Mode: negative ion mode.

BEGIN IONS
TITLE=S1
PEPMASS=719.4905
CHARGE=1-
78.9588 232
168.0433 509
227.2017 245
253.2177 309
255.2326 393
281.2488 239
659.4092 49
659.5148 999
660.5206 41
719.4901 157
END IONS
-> Composition C38H72O10P-; not identified further.
Fragment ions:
  78.9588: O3P-
  168.0433: C8H8O4-•
  227.2017: C14H27O2-
  253.2177: C16H29O2-
  255.2326: C16H31O2-
  281.2488: C18H33O2-
  719.4901: C38H72O10P- (precursor)

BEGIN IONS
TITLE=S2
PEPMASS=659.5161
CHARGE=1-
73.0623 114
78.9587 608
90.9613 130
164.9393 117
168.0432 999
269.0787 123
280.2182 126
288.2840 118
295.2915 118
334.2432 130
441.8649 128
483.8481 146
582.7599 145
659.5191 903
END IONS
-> Tentative formulas, best first: C36H72N2O6P- (58% of fragment height).

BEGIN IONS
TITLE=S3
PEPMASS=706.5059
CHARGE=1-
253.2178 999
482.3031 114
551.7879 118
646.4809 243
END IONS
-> A weak lead: PE O-31:1, C36H72NO7P, [M+HCOO]-.
Fragment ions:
  253.2178: C16H29O2-
  646.4809: C35H69NO7P- (C2H4O2 lost)

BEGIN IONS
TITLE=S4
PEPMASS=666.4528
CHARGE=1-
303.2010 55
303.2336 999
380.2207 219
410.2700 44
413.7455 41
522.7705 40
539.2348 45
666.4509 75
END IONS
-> C37H65NO7P-; most likely C37H66NO7P as [M-H]-. No structure assigned.
Fragment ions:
  303.2336: C20H31O2-
  380.2207: C17H35NO6P-
  666.4509: C37H65NO7P- (precursor)

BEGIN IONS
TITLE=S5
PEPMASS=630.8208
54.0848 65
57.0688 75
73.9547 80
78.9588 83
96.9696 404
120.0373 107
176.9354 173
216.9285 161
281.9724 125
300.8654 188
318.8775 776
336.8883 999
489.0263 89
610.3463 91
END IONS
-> Reads as inorganic or metal-containing ion.

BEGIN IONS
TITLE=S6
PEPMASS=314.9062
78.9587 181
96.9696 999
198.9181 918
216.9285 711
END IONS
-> Reads as inorganic or metal-containing ion.

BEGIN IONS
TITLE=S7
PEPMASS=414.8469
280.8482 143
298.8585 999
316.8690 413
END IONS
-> Reads as inorganic or metal-containing ion.

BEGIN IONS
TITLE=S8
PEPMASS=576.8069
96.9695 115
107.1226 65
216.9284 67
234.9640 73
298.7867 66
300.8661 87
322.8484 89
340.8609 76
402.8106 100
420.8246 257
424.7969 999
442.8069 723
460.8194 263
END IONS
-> Reads as inorganic or metal-containing ion.

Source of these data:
Sample origin: Homo sapiens
Instrument: Thermo Q Exactive Orbitrap
Sample: material: LNCaP AI cells; method: negative polarity, reversed-phase C18; strain: LNCaP AI; extract: butanol-methanol (1:1); chromatography: Reversed phase; Acquity CSH C18 (100 x 2.1mm, 1.7um)
Study: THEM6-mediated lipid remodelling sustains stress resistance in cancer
